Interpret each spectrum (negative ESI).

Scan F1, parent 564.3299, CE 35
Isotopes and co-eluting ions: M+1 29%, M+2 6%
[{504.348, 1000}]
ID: C27H51NO9P-; most likely C26H50NO7P as [M+HCOO]-. No structure assigned. A better scan would help confirm this. Confidence 0.76. It comes off at 85.3 min.

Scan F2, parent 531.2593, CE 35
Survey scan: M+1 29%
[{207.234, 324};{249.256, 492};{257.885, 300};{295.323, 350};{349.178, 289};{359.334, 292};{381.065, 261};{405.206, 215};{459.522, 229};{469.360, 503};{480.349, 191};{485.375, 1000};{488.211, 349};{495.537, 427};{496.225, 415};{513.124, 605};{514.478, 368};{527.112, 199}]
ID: Best ion formula, uncertain: C29H39O9-. Some main peaks are unassigned, so the spectrum may be mixed. It comes off at 87.3 min.

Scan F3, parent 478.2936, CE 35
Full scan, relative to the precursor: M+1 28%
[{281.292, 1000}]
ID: Best ion formula, uncertain: C23H45NO7P-. A better scan would help confirm this. It comes off at 85.0 min.

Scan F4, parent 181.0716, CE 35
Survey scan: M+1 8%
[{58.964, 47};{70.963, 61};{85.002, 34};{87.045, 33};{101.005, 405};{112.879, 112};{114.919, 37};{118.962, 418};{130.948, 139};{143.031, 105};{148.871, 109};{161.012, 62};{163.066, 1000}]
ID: C6H13O6-; most likely C6H14O6 as [M-H]-. No structure assigned. Some main peaks are unassigned, so the spectrum may be mixed. It comes off at 85.8 min.

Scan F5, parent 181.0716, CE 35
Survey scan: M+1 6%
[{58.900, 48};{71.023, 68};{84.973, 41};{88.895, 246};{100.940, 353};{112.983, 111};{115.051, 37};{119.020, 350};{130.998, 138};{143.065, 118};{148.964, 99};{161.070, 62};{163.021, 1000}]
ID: Best ion formula, uncertain: C6H13O6-. Some main peaks are unassigned, so the spectrum may be mixed. It comes off at 86.3 min.

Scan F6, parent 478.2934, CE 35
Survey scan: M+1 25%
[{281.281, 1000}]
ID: Composition C23H45NO7P-; not identified further. A better scan would help confirm this. It comes off at 86.6 min.

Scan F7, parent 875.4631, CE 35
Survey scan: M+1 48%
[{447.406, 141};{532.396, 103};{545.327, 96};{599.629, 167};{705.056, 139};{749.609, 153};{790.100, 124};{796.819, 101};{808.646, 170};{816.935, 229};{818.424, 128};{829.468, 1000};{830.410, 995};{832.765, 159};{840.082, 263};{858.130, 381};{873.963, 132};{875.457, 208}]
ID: Best ion formula, uncertain: C43H71O18-. Some main peaks are unassigned, so the spectrum may be mixed. It comes off at 86.0 min.

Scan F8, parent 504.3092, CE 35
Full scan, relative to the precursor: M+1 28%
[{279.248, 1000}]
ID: Composition C25H47NO7P-; not identified further. A better scan would help confirm this. It comes off at 84.7 min.

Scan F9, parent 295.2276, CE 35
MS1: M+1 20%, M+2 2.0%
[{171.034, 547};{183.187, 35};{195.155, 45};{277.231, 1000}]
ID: Best ion formula, uncertain: C18H31O3-. A better scan would help confirm this. Some main peaks are unassigned, so the spectrum may be mixed. It comes off at 87.7 min.

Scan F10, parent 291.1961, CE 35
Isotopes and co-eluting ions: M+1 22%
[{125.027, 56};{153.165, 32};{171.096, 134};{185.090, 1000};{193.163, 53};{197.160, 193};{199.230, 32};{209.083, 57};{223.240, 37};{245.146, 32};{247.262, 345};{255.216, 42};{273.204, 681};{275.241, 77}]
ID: Composition C18H27O3-; not identified further. A better scan would help confirm this. Some main peaks are unassigned, so the spectrum may be mixed. It comes off at 86.7 min.

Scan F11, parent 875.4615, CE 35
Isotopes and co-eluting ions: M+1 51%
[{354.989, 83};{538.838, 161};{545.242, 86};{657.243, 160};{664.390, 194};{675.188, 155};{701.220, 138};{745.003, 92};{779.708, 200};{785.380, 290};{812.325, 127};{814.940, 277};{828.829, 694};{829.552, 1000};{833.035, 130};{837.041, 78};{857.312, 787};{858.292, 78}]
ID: Composition C43H71O18-; not identified further. A better scan would help confirm this. Some main peaks are unassigned, so the spectrum may be mixed. It comes off at 85.2 min.

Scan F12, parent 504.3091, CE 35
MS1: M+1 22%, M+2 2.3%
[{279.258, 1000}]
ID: Composition C25H47NO7P-; not identified further. A better scan would help confirm this. It comes off at 84.6 min.

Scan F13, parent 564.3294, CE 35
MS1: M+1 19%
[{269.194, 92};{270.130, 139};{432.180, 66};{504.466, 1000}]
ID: Best ion formula, uncertain: C27H51NO9P-. A better scan would help confirm this. Some main peaks are unassigned, so the spectrum may be mixed. It comes off at 86.3 min.

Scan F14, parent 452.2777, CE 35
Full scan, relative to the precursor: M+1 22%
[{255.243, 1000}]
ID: Best ion formula, uncertain: C21H43NO7P-. A better scan would help confirm this. It comes off at 84.5 min.

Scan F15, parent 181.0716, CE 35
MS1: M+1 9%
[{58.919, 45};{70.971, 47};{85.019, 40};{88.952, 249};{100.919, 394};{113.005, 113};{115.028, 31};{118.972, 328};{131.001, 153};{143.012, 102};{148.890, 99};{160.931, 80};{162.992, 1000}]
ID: Best ion formula, uncertain: C6H13O6-. Some main peaks are unassigned, so the spectrum may be mixed. It comes off at 86.7 min.

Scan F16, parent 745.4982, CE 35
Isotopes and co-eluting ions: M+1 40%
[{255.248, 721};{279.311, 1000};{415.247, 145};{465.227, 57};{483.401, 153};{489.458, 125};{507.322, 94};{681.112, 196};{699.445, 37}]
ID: Best ion formula, uncertain: C40H74O10P-. A better scan would help confirm this. Some main peaks are unassigned, so the spectrum may be mixed. It comes off at 85.7 min.

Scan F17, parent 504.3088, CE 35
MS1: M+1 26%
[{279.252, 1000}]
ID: Composition C25H47NO7P-; not identified further. A better scan would help confirm this. It comes off at 84.7 min.

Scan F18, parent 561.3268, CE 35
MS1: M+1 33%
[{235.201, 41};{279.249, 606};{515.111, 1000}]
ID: Best ion formula, uncertain: C28H49O11-. A better scan would help confirm this. Some main peaks are unassigned, so the spectrum may be mixed. It comes off at 86.9 min.

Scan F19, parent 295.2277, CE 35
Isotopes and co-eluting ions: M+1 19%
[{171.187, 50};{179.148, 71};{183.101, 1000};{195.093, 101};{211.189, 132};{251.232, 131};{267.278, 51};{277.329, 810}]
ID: Best ion formula, uncertain: C18H31O3-. Some main peaks are unassigned, so the spectrum may be mixed. It comes off at 87.2 min.

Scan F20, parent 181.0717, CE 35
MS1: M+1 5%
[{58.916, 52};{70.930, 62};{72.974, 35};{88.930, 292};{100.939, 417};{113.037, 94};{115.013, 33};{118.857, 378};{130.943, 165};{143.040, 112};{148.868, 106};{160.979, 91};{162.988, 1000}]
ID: Best ion formula, uncertain: C6H13O6-. Some main peaks are unassigned, so the spectrum may be mixed. It comes off at 84.7 min.

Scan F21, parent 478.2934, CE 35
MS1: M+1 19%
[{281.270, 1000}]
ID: Best ion formula, uncertain: C23H45NO7P-. A better scan would help confirm this. It comes off at 85.0 min.

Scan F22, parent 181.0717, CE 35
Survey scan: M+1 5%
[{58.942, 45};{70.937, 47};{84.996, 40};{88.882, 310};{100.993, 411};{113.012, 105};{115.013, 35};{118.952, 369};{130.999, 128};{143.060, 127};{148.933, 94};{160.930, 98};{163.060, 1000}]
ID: Best ion formula, uncertain: C6H13O6-. Some main peaks are unassigned, so the spectrum may be mixed. It comes off at 85.2 min.

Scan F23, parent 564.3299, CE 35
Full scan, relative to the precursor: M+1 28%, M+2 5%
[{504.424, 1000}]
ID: Composition C27H51NO9P-; not identified further. A better scan would help confirm this. Some main peaks are unassigned, so the spectrum may be mixed. It comes off at 85.2 min.

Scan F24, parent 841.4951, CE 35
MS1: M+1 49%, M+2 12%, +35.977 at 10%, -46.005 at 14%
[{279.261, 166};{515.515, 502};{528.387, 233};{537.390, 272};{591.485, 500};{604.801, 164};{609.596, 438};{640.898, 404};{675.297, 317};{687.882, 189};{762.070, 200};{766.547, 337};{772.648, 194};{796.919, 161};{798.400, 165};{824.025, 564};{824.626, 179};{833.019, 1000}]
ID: Best ion formula, uncertain: C44H73O15-. Some main peaks are unassigned, so the spectrum may be mixed. It comes off at 85.4 min.

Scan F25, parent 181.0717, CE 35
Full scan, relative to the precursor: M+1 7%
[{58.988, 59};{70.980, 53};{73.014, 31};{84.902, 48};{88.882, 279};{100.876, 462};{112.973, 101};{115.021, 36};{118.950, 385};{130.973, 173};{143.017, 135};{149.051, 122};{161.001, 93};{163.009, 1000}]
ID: Best ion formula, uncertain: C6H13O6-. Some main peaks are unassigned, so the spectrum may be mixed. It comes off at 87.1 min.

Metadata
Listed for the study as a whole: Petroselinum crispum, blank sample
Mass spectrometer: LTQ-FT (Thermo Fisher Scientific)
Sample: treatment: cultivation shelf grown; cultivar: Paramount; organism: Petroselinum crispum; tissue: shoot
Study: LC-MS analysis of parsley
